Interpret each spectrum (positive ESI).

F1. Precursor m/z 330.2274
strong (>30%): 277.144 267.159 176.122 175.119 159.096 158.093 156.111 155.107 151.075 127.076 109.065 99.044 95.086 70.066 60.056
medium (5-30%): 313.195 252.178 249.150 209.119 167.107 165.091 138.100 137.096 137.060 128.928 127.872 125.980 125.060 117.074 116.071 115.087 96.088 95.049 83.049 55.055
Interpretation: Small ions: 167.107 C10H15O2+, 155.107 C9H15O2+, 137.096 C9H13O+, 127.076 C7H11O2+, 125.060 C7H9O2+, 116.071 C5H10NO2+, 115.087 C5H11N2O+, 109.065 C7H9O+, 99.044 C5H7O2+, 95.086 C7H11+, 95.049 C6H7O+, 83.049 C5H7O+, 70.066 C4H8N+. RT = 2.7 min

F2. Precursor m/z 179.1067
strong (>30%): 179.107 [C11H15O2+ precursor] 161.096 [C11H13O+] 147.044 133.101 [C10H13+] 119.086 [C9H11+] 119.049 [C8H7O+] 105.070 [C8H9+] 97.029 [C5H5O2+] 95.049 [C6H7O+] 91.054 [C7H7+] 71.049 [C4H7O+]
medium (5-30%): 169.824 161.060 151.112 [C10H15O+] 151.075 [C9H11O2+] 146.073 [C10H10O+•] 143.086 [C11H11+] 137.096 [C9H13O+] 137.060 [C8H9O2+] 133.065 [C9H9O+] 123.117 [C9H15+] 123.081 [C8H11O+] 121.101 [C9H13+] 121.065 [C8H9O+] 109.101 [C8H13+] 109.065 [C7H9O+] 107.086 [C8H11+] 107.049 [C7H7O+] 95.086 [C7H11+] 93.070 [C7H9+] 91.890 83.049 [C5H7O+] 81.070 [C6H9+] 79.055 [C6H7+] 69.034 [C4H5O+] 55.018 [C3H3O+]
Interpretation: C11H15O2+; most likely C11H14O2 as [M+H]+. No structure assigned. RT = 2.7 min.
Possible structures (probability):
- Loliolide, CC1(C)CC(O)CC2(C)OC(=O)C=C12 as [M+H-H2O]+, p=19%
- 4a,7-dimethyl-6,8a-dihydro-5H-chromen-2-one, CC1=CC2OC(=O)C=CC2(C)CC1 as [M+H]+, p=4%
- other, p=77%

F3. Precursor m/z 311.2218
strong (>30%): 237.091 125.096 [C8H13O+]
medium (5-30%): 275.201 [C18H27O2+] 275.166 275.107 219.081 211.075 193.159 [C13H21O+] 189.128 181.122 [C11H17O2+] 175.149 [C13H19+] 171.118 [C13H15+] 169.123 [C10H17O2+] 165.128 [C11H17O+] 155.107 [C9H15O2+] 153.092 [C9H13O2+] 151.112 [C10H15O+] 147.117 [C11H15+] 137.097 [C9H13O+] 135.117 [C10H15+] 133.102 [C10H13+] 127.112 [C8H15O+] 127.076 [C7H11O2+] 123.081 [C8H11O+] 119.086 [C9H11+] 109.101 [C8H13+] 109.065 [C7H9O+] 107.086 [C8H11+] 105.070 [C8H9+] 99.081 [C6H11O+] 99.044 [C5H7O2+] 95.086 [C7H11+] 93.070 [C7H9+] 81.070 [C6H9+] 71.050 [C4H7O+] 69.034 [C4H5O+]
Interpretation: Tentatively the lipid FA 18:3;O2 (C18H30O4, [M+H]+). RT = 2.8 min

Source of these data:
Sample origin: Homo sapiens
Mass spectrometer: Q Exactive
Material: skin swab
Study: Pharm vs Control Skin study
Tags: Skin, Metabolomics, Drugs
